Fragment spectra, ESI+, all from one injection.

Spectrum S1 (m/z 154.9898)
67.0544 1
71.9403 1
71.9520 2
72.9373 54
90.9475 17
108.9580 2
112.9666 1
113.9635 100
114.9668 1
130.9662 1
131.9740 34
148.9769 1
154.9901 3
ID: Reads as inorganic or metal-containing ion. Confidence 0.80. It comes off at 6.0 min.

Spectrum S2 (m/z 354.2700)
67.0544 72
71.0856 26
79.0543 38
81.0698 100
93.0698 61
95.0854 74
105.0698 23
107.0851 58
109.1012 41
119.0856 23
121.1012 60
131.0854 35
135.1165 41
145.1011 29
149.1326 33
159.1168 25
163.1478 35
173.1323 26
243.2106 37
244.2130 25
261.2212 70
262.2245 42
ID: By mass alone: 149.1326 C11H17+, 145.1011 C11H13+, 135.1165 C10H15+, 131.0854 C10H11+, 121.1012 C9H13+, 119.0856 C9H11+, 109.1012 C8H13+, 107.0851 C8H11+, 105.0698 C8H9+, 95.0854 C7H11+, 93.0698 C7H9+, 81.0698 C6H9+, 79.0543 C6H7+, 71.0856 C5H11+, 67.0544 C5H7+. It comes off at 6.0 min.

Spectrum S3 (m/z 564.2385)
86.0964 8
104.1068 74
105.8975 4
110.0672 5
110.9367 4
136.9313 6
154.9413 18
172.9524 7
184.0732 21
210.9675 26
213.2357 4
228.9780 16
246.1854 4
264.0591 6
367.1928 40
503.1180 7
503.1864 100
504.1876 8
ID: By mass alone: 104.1068 C5H14NO+, 86.0964 C5H12N+. Commonly read as 104.1068 (choline), though other structures fit. It comes off at 6.0 min.

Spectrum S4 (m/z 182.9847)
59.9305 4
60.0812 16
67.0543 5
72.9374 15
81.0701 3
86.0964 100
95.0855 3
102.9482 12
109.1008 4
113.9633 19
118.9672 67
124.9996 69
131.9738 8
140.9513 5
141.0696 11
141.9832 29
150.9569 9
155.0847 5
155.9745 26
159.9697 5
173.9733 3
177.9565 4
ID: Reads as inorganic or metal-containing ion. Confidence 0.80. It comes off at 6.0 min.

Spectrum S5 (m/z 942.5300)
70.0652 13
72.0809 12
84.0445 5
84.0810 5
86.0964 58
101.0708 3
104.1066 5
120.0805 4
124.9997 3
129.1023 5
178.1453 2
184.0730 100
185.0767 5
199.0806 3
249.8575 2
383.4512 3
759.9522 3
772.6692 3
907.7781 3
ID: By mass alone: 104.1066 C5H14NO+, 86.0964 C5H12N+, 84.0445 C4H6NO+, 72.0809 C4H10N+, 70.0652 C4H8N+. It comes off at 6.0 min.

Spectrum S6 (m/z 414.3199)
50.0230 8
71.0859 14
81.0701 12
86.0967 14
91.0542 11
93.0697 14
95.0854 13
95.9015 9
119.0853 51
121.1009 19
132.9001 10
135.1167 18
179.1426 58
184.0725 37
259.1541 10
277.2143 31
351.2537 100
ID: Formula candidates: C23H44NO5+ (score 0.82, explains 85%). If right, neutral C23H43NO5, [M+H]+. Assuming C23H44NO5+: main product ions: 351.2537 C21H35O4+, 259.1541 C13H23O5+, 179.1426 C12H19O+, 135.1167 C10H15+, 121.1009 C9H13+, 119.0853 C9H11+, 95.0854 C7H11+, 93.0697 C7H9+, 91.0542 C7H7+, 86.0967 C5H12N+, 81.0701 C6H9+, 71.0859 C5H11+. It comes off at 6.1 min.

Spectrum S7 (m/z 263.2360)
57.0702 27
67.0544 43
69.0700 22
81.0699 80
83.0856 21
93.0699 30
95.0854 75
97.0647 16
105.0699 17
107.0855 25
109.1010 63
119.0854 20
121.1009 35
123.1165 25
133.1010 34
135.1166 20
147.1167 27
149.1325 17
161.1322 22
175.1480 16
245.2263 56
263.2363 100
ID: Composition C18H31O+; not identified further. Likely class: Fatty Acyls. Confidence 1.00. It comes off at 6.1 min.
Assigned peaks: m/z 57.0702 C4H9+; m/z 67.0544 C5H7+; m/z 69.0700 C5H9+; m/z 81.0699 C6H9+; m/z 83.0856 C6H11+; m/z 93.0699 C7H9+; m/z 95.0854 C7H11+; m/z 97.0647 C6H9O+; m/z 105.0699 C8H9+; m/z 107.0855 C8H11+; m/z 109.1010 C8H13+; m/z 119.0854 C9H11+; m/z 121.1009 C9H13+; m/z 123.1165 C9H15+; m/z 133.1010 C10H13+; m/z 135.1166 C10H15+; m/z 147.1167 C11H15+; m/z 149.1325 C11H17+; m/z 161.1322 C12H17+; m/z 175.1480 C13H19+; m/z 245.2263 C18H29+; m/z 263.2363 C18H31O+ (precursor)

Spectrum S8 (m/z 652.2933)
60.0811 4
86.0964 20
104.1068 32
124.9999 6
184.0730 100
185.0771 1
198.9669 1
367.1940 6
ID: By mass alone: 104.1068 C5H14NO+, 86.0964 C5H12N+. Commonly read as 104.1068 (choline), though other structures fit. Formula candidates: C25H51NO16P+ (score 0.24, explains 96%). It comes off at 6.1 min.

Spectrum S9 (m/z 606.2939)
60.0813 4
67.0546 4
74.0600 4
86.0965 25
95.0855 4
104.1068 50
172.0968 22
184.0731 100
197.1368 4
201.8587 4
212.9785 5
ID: Tentatively the lipid LPC 22:6 (C30H50NO7P, [M+K]+). This ion alone may not settle the call. Confidence 0.55. It comes off at 6.1 min.
Assigned peaks: m/z 60.0813 C3H10N+; m/z 67.0546 C5H7+; m/z 86.0965 C5H12N+; m/z 95.0855 C7H11+; m/z 104.1068 C5H14NO+; m/z 172.0968 C8H14NO3+

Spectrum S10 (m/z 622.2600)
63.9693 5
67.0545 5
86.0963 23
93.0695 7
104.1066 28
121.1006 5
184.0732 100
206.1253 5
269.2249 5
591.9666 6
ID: By mass alone: 121.1006 C9H13+, 104.1066 C5H14NO+, 93.0695 C7H9+, 86.0963 C5H12N+. Commonly read as 104.1066 (choline), though other structures fit. Formula candidates: C32H41NNaO10+ (score 0.21, explains 81%). It comes off at 6.1 min.

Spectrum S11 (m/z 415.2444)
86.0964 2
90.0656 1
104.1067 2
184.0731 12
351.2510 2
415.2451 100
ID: By mass alone: 104.1067 C5H14NO+, 86.0964 C5H12N+. It comes off at 6.1 min.

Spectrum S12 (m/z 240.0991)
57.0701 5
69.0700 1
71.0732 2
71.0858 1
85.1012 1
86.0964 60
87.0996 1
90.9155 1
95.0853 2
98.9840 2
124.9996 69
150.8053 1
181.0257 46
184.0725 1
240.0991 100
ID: [M]+ of C8H19NO5P; a weak lead is C[N+](C)(C)CCOP(=O)(O)OCCC=O or something close to it. Likely class: Organic phosphoric acids and derivatives. Confidence 0.50. It comes off at 6.1 min.
Ranked candidates: Glycero-3-phosphocholine, C[N+](C)(C)CCOP(=O)([O-])OCC(O)CO as [M+H-H2O]+ 30%; C[N+](C)(C)CCOP(=O)(O)OCCC=O as [M]+ 21%; C[N+](C)(C)CCOP(=O)([O-])OCC1CO1 as [M+H]+ 6%; 2-oxopropyl 2-(trimethylazaniumyl)ethyl phosphate, CC(=O)COP(=O)([O-])OCC[N+](C)(C)C as [M]+ 6%; other 37%
Assigned peaks: m/z 57.0701 C4H9+; m/z 86.0964 C5H12N+; m/z 124.9996 C2H6O4P+; m/z 181.0257 C5H10O5P+; m/z 240.0991 C8H19NO5P+ (precursor)

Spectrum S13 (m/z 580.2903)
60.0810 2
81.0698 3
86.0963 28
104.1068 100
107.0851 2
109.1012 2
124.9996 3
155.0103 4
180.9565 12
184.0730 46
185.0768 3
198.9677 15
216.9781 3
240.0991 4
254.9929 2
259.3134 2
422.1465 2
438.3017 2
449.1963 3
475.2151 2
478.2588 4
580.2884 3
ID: By mass alone: 104.1068 C5H14NO+, 86.0963 C5H12N+. Commonly read as 104.1068 (choline), though other structures fit. Formula candidates: C28H47NNaO8S+ (score 0.26, explains 92%). It comes off at 6.1 min.

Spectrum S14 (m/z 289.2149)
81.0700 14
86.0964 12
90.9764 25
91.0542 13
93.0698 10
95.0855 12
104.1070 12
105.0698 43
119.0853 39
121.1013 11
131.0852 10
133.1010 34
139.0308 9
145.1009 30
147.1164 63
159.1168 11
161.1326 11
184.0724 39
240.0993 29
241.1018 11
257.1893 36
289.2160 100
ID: Losses from the precursor: CH4O to 257.1893. By mass alone: 161.1326 C12H17+, 159.1168 C12H15+, 147.1164 C11H15+, 145.1009 C11H13+, 133.1010 C10H13+, 131.0852 C10H11+, 121.1013 C9H13+, 119.0853 C9H11+, 105.0698 C8H9+, 95.0855 C7H11+, 93.0698 C7H9+, 91.0542 C7H7+, 86.0964 C5H12N+, 81.0700 C6H9+. Commonly read as 91.0542 (benzyl or tropylium), though other structures fit. It comes off at 6.1 min.

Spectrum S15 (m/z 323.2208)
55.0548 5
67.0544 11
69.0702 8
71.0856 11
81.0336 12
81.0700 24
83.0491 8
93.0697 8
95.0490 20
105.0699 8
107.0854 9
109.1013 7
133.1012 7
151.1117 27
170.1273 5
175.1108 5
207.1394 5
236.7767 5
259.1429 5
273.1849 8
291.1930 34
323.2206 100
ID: Ion formula probably C19H31O4+. Likely class: Fatty Acyls. Confidence 0.78. It comes off at 6.1 min.
Assigned peaks: m/z 55.0548 C4H7+; m/z 67.0544 C5H7+; m/z 69.0702 C5H9+; m/z 71.0856 C5H11+; m/z 81.0336 C5H5O+; m/z 81.0700 C6H9+; m/z 83.0491 C5H7O+; m/z 93.0697 C7H9+; m/z 95.0490 C6H7O+; m/z 105.0699 C8H9+; m/z 107.0854 C8H11+; m/z 109.1013 C8H13+; m/z 133.1012 C10H13+; m/z 151.1117 C10H15O+; m/z 175.1108 C12H15O+; m/z 273.1849 C18H25O2+; m/z 323.2206 C19H31O4+ (precursor)

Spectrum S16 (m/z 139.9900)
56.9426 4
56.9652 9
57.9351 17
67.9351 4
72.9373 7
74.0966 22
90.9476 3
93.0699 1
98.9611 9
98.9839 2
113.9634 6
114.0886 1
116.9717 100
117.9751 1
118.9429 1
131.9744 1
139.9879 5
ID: Reads as inorganic or metal-containing ion. Confidence 0.80. It comes off at 6.1 min.

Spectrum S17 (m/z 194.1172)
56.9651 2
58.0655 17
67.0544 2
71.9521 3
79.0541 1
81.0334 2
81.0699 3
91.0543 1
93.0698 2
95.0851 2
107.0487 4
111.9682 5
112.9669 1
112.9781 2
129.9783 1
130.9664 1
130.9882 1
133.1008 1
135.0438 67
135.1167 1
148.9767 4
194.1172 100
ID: Tentatively (4-carboxyphenyl)methyl-trimethylazanium, C[N+](C)(C)Cc1ccc(C(=O)O)cc1 (C11H16NO2, [M]+). Confidence 0.56. It comes off at 6.2 min.
Ranked candidates for C11H16NO2 [M]+: (4-carboxyphenyl)methyl-trimethylazanium, C[N+](C)(C)Cc1ccc(C(=O)O)cc1 56%; (3-carboxyphenyl)methyl-trimethylazanium, C[N+](C)(C)Cc1cccc(C(=O)O)c1 6%; other 38%
Assigned peaks: m/z 58.0655 C3H8N+; m/z 81.0699 C6H9+; m/z 107.0487 C7H7O+; m/z 135.0438 C8H7O2+; m/z 194.1172 C11H16NO2+ (precursor)

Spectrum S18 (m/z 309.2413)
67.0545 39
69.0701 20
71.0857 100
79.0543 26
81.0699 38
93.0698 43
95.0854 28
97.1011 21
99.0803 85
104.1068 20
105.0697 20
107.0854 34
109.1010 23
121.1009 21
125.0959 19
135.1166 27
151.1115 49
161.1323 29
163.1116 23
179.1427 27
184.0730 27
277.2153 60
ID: Tentatively the lipid FA 18:3;O methyl ester (C19H32O3, [M+H]+). Confidence 0.62. It comes off at 6.2 min.
Assigned peaks: m/z 67.0545 C5H7+; m/z 69.0701 C5H9+; m/z 71.0857 C5H11+; m/z 79.0543 C6H7+; m/z 81.0699 C6H9+; m/z 93.0698 C7H9+; m/z 95.0854 C7H11+; m/z 97.1011 C7H13+; m/z 99.0803 C6H11O+; m/z 105.0697 C8H9+; m/z 107.0854 C8H11+; m/z 109.1010 C8H13+; m/z 121.1009 C9H13+; m/z 125.0959 C8H13O+; m/z 135.1166 C10H15+; m/z 151.1115 C10H15O+; m/z 161.1323 C12H17+; m/z 163.1116 C11H15O+; m/z 179.1427 C12H19O+; m/z 277.2153 C18H29O2+

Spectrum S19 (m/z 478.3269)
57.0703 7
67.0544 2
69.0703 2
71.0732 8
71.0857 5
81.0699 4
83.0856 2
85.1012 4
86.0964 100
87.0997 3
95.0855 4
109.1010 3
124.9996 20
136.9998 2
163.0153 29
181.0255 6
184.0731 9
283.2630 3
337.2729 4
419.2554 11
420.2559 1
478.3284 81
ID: Likely the lipid LPC 16:0 (C24H50NO7P, [M+H-H2O]+). Confidence 0.82. It comes off at 6.2 min.
Assigned peaks: m/z 57.0703 C4H9+; m/z 71.0857 C5H11+; m/z 81.0699 C6H9+; m/z 86.0964 C5H12N+; m/z 95.0855 C7H11+; m/z 124.9996 C2H6O4P+; m/z 163.0153 C5H8O4P+; m/z 181.0255 C5H10O5P+; m/z 184.0731 C5H15NO4P+; m/z 337.2729 C21H37O3+; m/z 419.2554 C21H40O6P+; m/z 478.3284 C24H49NO6P+ (precursor)

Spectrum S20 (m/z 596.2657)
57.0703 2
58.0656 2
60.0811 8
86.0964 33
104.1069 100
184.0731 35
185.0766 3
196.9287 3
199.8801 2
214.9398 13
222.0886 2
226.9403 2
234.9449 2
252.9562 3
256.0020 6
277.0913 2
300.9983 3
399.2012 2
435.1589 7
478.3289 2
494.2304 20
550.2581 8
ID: By mass alone: 104.1069 C5H14NO+, 86.0964 C5H12N+, 60.0811 C3H10N+. Commonly read as 104.1069 (choline), though other structures fit. It comes off at 6.2 min.

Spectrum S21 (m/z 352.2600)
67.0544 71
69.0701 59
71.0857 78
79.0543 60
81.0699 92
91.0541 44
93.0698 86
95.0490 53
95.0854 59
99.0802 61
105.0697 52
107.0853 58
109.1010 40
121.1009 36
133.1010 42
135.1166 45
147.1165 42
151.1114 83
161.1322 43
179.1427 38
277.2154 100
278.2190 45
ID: By mass alone: 161.1322 C12H17+, 151.1114 C10H15O+, 147.1165 C11H15+, 135.1166 C10H15+, 133.1010 C10H13+, 121.1009 C9H13+, 109.1010 C8H13+, 107.0853 C8H11+, 105.0697 C8H9+, 99.0802 C6H11O+, 95.0854 C7H11+, 95.0490 C6H7O+, 93.0698 C7H9+, 91.0541 C7H7+, 81.0699 C6H9+, 79.0543 C6H7+, 71.0857 C5H11+, 69.0701 C5H9+, 67.0544 C5H7+. Commonly read as 91.0541 (benzyl or tropylium), though other structures fit. Formula candidates: C19H34N3O3+ (score 0.09, explains 96%). It comes off at 6.3 min.

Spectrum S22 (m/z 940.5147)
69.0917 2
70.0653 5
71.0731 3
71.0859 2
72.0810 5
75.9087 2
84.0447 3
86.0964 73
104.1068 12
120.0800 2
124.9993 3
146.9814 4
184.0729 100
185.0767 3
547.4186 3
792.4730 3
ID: By mass alone: 104.1068 C5H14NO+, 86.0964 C5H12N+, 72.0810 C4H10N+, 70.0653 C4H8N+. It comes off at 6.3 min.

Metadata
Organism: Mus musculus
Instrument: Q Exactive
Preparation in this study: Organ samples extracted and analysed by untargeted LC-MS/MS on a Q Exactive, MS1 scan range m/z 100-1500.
Sample: sex: female; material: heart
Data set: ABX 3D Mouse Plates 22-28
